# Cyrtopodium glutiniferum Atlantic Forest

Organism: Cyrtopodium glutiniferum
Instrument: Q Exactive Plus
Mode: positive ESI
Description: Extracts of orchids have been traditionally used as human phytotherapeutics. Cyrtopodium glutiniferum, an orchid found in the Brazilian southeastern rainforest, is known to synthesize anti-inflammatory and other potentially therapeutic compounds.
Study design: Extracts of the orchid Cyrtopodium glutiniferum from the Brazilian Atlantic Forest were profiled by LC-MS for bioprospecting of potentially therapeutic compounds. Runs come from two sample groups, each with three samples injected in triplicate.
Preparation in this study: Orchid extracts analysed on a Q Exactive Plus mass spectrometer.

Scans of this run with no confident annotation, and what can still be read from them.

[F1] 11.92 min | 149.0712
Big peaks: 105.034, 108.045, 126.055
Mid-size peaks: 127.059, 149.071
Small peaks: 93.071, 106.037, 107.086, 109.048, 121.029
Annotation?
Tentative composition C8H9N2O+.

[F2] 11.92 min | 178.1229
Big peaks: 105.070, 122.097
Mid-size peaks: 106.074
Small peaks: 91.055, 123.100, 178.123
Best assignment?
Likely N-Phenethylpropionamide, CCC(=O)NCCc1ccccc1 (C11H15NO, [M+H]+).
Ranked candidates for C11H15NO [M+H]+: N-Phenethylpropionamide, CCC(=O)NCCc1ccccc1, p=75%; not listed, p=25%

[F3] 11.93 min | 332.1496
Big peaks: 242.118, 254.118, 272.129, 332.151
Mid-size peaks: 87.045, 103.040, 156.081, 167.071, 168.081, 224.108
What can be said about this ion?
Ion C18H22NO5+, likely [M+H]+ of C18H21NO5; structure open.

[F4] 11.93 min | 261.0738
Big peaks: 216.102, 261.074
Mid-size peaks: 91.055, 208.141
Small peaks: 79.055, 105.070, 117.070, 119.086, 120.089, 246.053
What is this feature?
Tentative composition C12H14NaO5+. A better scan would help confirm this.

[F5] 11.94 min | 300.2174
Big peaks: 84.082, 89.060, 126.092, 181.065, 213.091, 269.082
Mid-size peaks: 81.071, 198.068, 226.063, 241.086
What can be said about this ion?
Tentative composition C16H30NO4+.

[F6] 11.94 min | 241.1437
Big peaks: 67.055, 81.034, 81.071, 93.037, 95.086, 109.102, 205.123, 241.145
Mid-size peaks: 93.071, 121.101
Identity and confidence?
Ion C13H21O4+, likely [M+H]+ of C13H20O4; structure open.

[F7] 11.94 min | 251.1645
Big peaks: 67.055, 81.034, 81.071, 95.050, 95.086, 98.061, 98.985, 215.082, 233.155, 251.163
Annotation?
Neutral losses: H2O to 233.155. Low-mass fragments fit 95.086 C7H11+, 95.050 C6H7O+, 81.071 C6H9+, 81.034 C5H5O+.

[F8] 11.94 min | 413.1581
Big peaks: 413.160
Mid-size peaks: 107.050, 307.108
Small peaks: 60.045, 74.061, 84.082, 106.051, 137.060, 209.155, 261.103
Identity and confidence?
Low-mass fragments fit 107.050 C7H7O+, 106.051 C3H8NO3+, 84.082 C5H10N+, 74.061 C3H8NO+. Possible markers: 84.082 (lysine or pipecolate immonium).
